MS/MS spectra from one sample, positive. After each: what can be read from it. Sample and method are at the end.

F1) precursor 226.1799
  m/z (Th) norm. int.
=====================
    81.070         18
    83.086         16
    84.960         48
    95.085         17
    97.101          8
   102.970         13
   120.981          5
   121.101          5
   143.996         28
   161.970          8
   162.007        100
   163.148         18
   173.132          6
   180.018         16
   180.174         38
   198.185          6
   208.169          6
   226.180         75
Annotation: Tentative composition C13H24NO2+. It comes off at 206 s.

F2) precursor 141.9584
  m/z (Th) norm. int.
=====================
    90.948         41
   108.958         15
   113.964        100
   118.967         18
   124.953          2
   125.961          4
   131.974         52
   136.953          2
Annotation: Reads as inorganic or metal-containing ion. It comes off at 245 s.

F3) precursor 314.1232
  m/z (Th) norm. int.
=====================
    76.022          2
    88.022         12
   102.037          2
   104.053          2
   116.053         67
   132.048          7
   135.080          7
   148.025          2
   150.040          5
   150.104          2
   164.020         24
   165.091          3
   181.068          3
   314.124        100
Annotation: Tentative formulas, best first: C15H24NO2S2+ 0.78. The first would be C15H23NO2S2 as [M+H]+. Assuming C15H24NO2S2+: fragment formulas: 181.068 C10H13OS+, 165.091 C10H13O2+, 164.020 C5H10NOS2+, 150.040 C5H12NS2+, 135.080 C9H11O+, 132.048 C5H10NOS+, 116.053 C5H10NS+, 88.022 C3H6NS+. It comes off at 244 s.

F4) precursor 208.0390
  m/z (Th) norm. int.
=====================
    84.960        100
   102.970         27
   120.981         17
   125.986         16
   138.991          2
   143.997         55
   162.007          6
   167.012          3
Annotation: Probably not a sample metabolite as such: calcium adduct ion, CaC7H10N3O2+. It comes off at 212 s.

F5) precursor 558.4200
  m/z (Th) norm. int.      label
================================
    99.080          7  C6H11O+
   101.096          5  C6H13O+
   115.075         20 C6H11O2+
   117.091        100 C6H13O2+
   175.133         47 C9H19O3+
   233.175         20 C12H25O4+
   291.215          5 C15H31O5+
   447.345          5
   541.395          5 C27H57O10+ (NH3 lost)
Annotation: Tentatively PPG (9), CC(O)COC(C)COC(C)COC(C)COC(C)COC(C)COC(C)COC(C)COC(C)CO (C27H56O10, [M+NH4]+). Likely class: Organooxygen compounds. It comes off at 241 s.
Structure candidates for C27H56O10 [M+NH4]+, most likely first: PPG (9), CC(O)COC(C)COC(C)COC(C)COC(C)COC(C)COC(C)COC(C)COC(C)CO 67%; other 33%

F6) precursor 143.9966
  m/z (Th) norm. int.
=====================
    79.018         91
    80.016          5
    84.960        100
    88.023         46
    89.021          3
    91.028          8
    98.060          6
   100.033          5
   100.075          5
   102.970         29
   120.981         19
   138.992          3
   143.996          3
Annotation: Probably not a sample metabolite as such: calcium adduct ion, CaC3H6NO3+. It comes off at 222 s.

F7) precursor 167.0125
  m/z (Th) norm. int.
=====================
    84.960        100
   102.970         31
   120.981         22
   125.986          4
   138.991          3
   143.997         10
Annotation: Reads as inorganic or metal-containing ion. It comes off at 207 s.

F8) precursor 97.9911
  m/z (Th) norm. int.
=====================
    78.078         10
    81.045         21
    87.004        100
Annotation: Probably not a sample metabolite as such: magnesium adduct ion, MgC2H4NS+. This scan alone may not settle the call. It comes off at 223 s.

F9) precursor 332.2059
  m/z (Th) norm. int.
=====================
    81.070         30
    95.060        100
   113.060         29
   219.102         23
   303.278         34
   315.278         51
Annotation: Composition C16H30NO6+; not identified further. This scan alone may not settle the call. It comes off at 238 s.

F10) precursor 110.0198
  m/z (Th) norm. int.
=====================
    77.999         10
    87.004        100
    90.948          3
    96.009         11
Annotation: Probably not a sample metabolite as such: magnesium adduct ion, MgC2H4N3O+. It comes off at 224 s.

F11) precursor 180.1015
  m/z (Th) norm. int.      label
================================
   108.081          2
   120.044          5 C7H6NO+ (C3H8O lost)
   137.047         23 C7H7NO2+•
   152.070         79 C8H10NO2+ (C2H4 lost)
   165.078         22 C9H11NO2+•
   180.102        100 C10H14NO2+ (precursor)
Annotation: Tentatively ethyl 4-(methylamino)benzoate, CCOC(=O)c1ccc(NC)cc1 (C10H13NO2, [M+H]+). Likely class: Benzene and substituted derivatives. It comes off at 218 s.
Structure candidates for C10H13NO2 [M+H]+, most likely first: ethyl 4-(methylamino)benzoate, CCOC(=O)c1ccc(NC)cc1 54%; other 46%

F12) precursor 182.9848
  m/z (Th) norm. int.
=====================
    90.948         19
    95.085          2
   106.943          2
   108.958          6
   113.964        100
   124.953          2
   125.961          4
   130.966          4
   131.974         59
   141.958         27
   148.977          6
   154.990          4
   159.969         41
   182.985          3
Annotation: Reads as inorganic or metal-containing ion. It comes off at 223 s.

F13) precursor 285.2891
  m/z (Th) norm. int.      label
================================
    80.948          3
    86.096         11  C5H12N+
    95.085          2
   109.101          3
   156.011          2
   183.174          3
   240.232        100 C15H30NO+ (C2H7N lost)
   285.289         66 C17H37N2O+ (precursor)
Annotation: [M+H]+ of C17H36N2O; probably N-[3-(Dimethylamino)propyl]dodecanamide, CCCCCCCCCCCC(=O)NCCCN(C)C or a near isomer. Likely class: Fatty Acyls. It comes off at 241 s.
Structure candidates for C17H36N2O [M+H]+, most likely first: N-[3-(Dimethylamino)propyl]dodecanamide, CCCCCCCCCCCC(=O)NCCCN(C)C 88%; other 12%

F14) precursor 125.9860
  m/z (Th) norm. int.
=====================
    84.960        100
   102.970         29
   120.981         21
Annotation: Probably not a sample metabolite as such: calcium adduct ion, CaC3H4NO2+. It comes off at 211 s.

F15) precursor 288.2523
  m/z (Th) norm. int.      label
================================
   113.060        100  C6H9O2+
   114.063         74
   228.232         31 C14H30NO+ (C2H4O2 lost)
   288.253         16 C16H34NO3+ (precursor)
Annotation: Composition C16H34NO3+; not identified further. This scan alone may not settle the call. It comes off at 235 s.

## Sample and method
Organism: Homo sapiens
Mass spectrometer: Q Exactive
Study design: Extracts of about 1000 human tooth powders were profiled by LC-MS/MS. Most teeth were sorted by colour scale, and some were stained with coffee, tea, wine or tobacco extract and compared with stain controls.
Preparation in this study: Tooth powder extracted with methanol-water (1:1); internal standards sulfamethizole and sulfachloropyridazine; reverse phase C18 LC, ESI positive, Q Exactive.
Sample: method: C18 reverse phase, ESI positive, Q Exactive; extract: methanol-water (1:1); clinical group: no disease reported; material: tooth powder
Data set: phase2 1000 teeth
Tags: Teeth, Stains
